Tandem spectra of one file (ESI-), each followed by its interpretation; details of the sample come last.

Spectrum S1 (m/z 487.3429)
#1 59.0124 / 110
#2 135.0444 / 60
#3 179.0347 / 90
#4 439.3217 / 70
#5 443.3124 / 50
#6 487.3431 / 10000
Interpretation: Ion formula probably C30H47O5-. Confidence 0.83. Energy setting: 27.5.
Peak assignments: 135.0444 C8H7O2-; 179.0347 C9H7O4-; 439.3217 C29H43O3- (loss of CH4O2); 487.3431 C30H47O5- precursor

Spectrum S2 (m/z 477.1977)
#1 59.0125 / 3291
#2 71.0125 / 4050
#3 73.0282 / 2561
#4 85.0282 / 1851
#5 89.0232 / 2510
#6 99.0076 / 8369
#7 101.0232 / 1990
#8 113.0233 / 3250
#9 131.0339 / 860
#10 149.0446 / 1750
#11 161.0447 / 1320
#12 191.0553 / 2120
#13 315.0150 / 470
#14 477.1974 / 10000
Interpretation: Ion formula probably C21H33O12-. The call may need more than this one scan. Energy setting: 27.5.

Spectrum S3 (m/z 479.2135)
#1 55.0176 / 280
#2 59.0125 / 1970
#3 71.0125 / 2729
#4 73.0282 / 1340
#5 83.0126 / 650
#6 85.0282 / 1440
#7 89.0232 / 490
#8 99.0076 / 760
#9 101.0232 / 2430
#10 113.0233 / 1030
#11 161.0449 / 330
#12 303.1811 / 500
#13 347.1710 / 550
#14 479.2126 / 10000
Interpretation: Neutral losses: C5H8O4 to 347.1710, C6H8O6 to 303.1811. No confident formula. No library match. Energy setting: 27.5.

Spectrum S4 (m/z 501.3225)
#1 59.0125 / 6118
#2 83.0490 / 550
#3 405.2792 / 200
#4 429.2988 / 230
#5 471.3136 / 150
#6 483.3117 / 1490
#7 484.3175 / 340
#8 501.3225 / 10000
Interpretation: Neutral losses: H2O to 483.3117. Ranked ion formulas (unconfirmed): C31H41N4O2- (score 0.23, explains 84%). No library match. Energy setting: 27.5.

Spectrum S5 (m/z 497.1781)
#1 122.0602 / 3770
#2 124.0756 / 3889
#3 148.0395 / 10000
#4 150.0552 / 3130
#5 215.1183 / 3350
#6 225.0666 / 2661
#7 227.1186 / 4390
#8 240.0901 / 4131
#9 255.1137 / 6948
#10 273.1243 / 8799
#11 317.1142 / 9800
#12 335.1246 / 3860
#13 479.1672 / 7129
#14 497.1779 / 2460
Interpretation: Likely formula C22H30N2O11 ([M-H]-, ion C22H29N2O11-). Confidence 0.81. Energy setting: 27.5.
Peak assignments: 150.0552 C8H8NO2-; 215.1183 C13H15N2O-; 225.0666 C13H9N2O2-; 227.1186 C14H15N2O-; 240.0901 C14H12N2O2-•; 255.1137 C15H15N2O2-; 273.1243 C15H17N2O3-; 317.1142 C16H17N2O5- (loss of C6H12O6); 335.1246 C16H19N2O6- (loss of C6H10O5); 479.1672 C22H27N2O10- (loss of H2O); 497.1779 C22H29N2O11- precursor

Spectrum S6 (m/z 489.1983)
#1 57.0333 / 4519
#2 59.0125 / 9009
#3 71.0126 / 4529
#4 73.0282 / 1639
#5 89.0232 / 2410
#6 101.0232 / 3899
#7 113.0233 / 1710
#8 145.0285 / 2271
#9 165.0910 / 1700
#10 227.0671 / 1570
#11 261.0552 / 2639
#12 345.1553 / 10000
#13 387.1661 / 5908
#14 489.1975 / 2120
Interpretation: Likely formula C22H34O12 ([M-H]-, ion C22H33O12-). Energy setting: 27.5.

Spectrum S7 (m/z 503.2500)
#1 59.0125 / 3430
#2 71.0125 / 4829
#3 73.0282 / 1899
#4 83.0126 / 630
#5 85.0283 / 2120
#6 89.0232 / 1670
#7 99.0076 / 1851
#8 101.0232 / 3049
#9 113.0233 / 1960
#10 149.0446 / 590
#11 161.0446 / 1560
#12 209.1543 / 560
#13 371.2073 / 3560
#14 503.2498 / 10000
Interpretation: Ranked ion formulas (unconfirmed): C25H35N4O7- (score 0.10, explains 97%). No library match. Energy setting: 27.5.

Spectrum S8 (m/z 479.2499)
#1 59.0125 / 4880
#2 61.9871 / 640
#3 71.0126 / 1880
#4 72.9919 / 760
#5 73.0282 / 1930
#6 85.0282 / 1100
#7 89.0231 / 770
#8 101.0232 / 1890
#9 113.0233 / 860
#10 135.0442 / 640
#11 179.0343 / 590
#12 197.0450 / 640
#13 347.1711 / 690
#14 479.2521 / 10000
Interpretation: Composition C22H39O11-; not identified further. Energy setting: 27.5.

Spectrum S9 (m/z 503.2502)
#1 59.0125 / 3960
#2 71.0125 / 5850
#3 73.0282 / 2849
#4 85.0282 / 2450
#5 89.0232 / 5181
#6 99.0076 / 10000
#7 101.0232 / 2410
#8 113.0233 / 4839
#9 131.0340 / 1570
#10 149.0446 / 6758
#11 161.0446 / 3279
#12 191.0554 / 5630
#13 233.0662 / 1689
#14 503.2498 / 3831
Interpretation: Ranked ion formulas (unconfirmed): C25H35N4O7- (score 0.15, explains 96%). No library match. Energy setting: 27.5.

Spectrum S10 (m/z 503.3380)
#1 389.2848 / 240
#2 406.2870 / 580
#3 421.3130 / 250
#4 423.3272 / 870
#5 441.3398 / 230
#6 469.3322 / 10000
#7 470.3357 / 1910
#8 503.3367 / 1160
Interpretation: Composition C30H47O6-; not identified further. Energy setting: 27.5.

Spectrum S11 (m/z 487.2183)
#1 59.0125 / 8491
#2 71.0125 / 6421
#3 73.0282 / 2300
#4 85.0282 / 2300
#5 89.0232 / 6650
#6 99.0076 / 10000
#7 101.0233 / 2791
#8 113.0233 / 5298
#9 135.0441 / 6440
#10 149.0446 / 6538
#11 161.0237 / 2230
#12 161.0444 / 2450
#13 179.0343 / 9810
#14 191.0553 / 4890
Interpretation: Composition C23H35O11-; not identified further. Energy setting: 27.5.

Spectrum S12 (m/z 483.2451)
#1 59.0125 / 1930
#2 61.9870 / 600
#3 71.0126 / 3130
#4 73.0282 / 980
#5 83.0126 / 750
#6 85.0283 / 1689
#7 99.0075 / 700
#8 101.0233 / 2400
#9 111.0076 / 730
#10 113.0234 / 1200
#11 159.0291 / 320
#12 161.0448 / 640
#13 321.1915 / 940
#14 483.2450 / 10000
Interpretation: Ranked ion formulas (unconfirmed): C22H35N4O8- (score 0.14, explains 90%). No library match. Energy setting: 27.5.

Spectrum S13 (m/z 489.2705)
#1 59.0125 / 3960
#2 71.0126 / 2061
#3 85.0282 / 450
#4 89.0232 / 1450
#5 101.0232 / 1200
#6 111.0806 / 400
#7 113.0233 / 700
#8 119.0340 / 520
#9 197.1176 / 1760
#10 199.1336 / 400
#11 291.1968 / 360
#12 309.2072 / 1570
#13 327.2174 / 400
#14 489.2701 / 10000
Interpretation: Neutral losses: C6H10O5 to 327.2174, C6H12O6 to 309.2072. No confident formula. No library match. Energy setting: 27.5.

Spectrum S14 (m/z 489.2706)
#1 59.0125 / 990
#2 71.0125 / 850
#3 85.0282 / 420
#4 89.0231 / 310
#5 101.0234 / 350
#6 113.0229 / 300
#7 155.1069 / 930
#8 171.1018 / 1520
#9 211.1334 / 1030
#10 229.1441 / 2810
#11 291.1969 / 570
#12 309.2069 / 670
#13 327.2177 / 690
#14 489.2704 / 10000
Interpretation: Neutral losses: C6H10O5 to 327.2177, C6H12O6 to 309.2069. No confident formula. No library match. Energy setting: 27.5.

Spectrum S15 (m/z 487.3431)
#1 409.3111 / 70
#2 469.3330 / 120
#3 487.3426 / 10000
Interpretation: Composition C30H47O5-; not identified further. Confidence 1.00. Energy setting: 27.5.
Peak assignments: 409.3111 C28H41O2- (loss of C2H6O3); 469.3330 C30H45O4- (loss of H2O); 487.3426 C30H47O5- precursor

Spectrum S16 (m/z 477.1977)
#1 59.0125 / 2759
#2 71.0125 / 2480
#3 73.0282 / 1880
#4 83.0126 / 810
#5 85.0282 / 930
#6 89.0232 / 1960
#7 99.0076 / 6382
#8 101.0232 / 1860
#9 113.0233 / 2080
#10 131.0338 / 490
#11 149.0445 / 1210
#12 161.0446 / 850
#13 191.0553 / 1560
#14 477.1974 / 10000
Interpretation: Ion formula probably C21H33O12-. The call may need more than this one scan. Energy setting: 27.5.

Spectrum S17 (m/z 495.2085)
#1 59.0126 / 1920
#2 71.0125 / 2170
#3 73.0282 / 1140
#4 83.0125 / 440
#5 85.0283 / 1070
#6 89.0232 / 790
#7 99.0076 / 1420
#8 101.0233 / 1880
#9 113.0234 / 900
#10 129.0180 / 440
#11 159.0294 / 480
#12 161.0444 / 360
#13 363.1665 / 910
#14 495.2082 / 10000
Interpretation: Neutral losses: C5H8O4 to 363.1665. Ranked ion formulas (unconfirmed): C22H31N4O9- (score 0.09, explains 93%). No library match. Energy setting: 27.5.

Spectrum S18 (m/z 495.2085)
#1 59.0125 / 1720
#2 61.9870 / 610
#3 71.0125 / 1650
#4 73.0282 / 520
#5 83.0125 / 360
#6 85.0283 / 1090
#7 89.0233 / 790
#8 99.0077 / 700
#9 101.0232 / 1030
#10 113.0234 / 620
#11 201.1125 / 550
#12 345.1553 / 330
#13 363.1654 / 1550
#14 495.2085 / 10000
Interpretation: Ranked ion formulas (unconfirmed): C22H31N4O9- (score 0.27, explains 87%). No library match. Energy setting: 27.5.

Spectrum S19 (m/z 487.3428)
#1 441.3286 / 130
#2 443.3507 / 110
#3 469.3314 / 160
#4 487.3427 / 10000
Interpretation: Composition C30H47O5-; not identified further. Energy setting: 27.5.

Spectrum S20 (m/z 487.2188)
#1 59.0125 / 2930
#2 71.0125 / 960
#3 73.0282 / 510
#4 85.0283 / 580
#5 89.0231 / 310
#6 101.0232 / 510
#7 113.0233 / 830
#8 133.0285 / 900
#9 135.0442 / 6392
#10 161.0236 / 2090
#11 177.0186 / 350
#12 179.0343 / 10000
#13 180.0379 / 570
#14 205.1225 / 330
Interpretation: Ranked ion formulas (unconfirmed): C24H31N4O7- (score 0.11, explains 93%). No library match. Energy setting: 27.5.

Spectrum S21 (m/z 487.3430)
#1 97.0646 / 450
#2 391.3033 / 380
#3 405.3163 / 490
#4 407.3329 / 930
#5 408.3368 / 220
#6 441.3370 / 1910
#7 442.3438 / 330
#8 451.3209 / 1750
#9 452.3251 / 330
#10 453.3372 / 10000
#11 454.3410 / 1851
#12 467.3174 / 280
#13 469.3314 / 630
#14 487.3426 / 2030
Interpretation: Composition C30H47O5-; not identified further. Energy setting: 27.5.

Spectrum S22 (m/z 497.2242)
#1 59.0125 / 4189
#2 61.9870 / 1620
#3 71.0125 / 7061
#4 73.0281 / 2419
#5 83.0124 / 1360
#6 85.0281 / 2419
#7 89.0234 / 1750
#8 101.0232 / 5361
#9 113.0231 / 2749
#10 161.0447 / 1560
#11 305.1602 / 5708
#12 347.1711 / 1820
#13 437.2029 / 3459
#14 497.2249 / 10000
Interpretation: Neutral losses: C2H4O2 to 437.2029. Ranked ion formulas (unconfirmed): C22H33N4O9- (score 0.19, explains 86%). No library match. Energy setting: 27.5.

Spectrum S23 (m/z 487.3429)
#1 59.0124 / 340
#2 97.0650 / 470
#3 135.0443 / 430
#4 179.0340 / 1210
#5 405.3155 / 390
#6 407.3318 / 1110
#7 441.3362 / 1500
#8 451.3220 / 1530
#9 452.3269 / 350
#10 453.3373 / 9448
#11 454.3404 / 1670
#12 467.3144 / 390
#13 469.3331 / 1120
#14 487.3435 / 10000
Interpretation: Composition C30H47O5-; not identified further. Energy setting: 27.5.

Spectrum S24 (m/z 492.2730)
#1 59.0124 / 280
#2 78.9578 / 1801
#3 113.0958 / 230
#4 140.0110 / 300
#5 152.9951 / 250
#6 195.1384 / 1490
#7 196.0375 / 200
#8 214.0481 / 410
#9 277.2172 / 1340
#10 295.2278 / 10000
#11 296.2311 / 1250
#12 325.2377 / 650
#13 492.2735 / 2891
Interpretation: A weak lead: LPE 18:2;O, C23H44NO8P, [M-H]-. Confidence 0.90. Energy setting: 27.5.
Peak assignments: 195.1384 C12H19O2-; 214.0481 C5H13NO6P-; 277.2172 C18H29O2-; 295.2278 C18H31O3- (loss of C5H12NO5P); 325.2377 C19H33O4- (loss of C4H10NO4P); 492.2735 C23H43NO8P- precursor

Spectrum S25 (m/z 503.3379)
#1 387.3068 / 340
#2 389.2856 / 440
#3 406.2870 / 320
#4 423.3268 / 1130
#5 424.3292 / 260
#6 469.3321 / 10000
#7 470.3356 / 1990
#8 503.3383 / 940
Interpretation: Composition C30H47O6-; not identified further. Energy setting: 27.5.

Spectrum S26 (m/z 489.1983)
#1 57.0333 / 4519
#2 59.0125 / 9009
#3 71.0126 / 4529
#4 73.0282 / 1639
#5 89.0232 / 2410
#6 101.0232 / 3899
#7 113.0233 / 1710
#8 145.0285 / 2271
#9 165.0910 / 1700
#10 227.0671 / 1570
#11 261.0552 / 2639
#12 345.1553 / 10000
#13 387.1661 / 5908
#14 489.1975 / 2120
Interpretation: Likely formula C22H34O12 ([M-H]-, ion C22H33O12-). Energy setting: 27.5.

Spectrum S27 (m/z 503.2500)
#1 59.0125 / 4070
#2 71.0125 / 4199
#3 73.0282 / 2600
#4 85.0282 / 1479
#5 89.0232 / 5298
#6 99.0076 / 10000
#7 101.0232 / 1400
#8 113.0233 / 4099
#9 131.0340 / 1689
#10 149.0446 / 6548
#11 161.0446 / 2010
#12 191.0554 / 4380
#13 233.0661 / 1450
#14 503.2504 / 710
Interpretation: Ranked ion formulas (unconfirmed): C25H35N4O7- (score 0.10, explains 96%). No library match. Energy setting: 27.5.

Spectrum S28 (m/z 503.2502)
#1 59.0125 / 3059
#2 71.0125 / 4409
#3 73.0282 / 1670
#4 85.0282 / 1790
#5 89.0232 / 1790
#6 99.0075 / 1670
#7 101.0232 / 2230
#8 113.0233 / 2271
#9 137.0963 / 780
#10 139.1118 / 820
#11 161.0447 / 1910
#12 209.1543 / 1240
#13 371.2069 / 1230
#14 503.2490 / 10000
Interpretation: Ranked ion formulas (unconfirmed): C25H35N4O7- (score 0.15, explains 100%). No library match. Energy setting: 27.5.

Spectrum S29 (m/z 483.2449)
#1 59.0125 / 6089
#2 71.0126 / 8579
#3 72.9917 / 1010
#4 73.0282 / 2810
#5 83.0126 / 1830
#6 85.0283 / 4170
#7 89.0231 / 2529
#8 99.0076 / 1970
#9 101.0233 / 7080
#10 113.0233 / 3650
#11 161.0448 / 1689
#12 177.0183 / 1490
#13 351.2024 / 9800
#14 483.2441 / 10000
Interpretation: Neutral losses: C5H8O4 to 351.2024. Ranked ion formulas (unconfirmed): C22H35N4O8- (score 0.09, explains 94%). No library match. Energy setting: 27.5.

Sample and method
Species named by the depositors: Catalpa ovata
Acquired on: Q Exactive
Project: Reference metabolome of Catalpa ovata, several tissues, redundant spectra removed
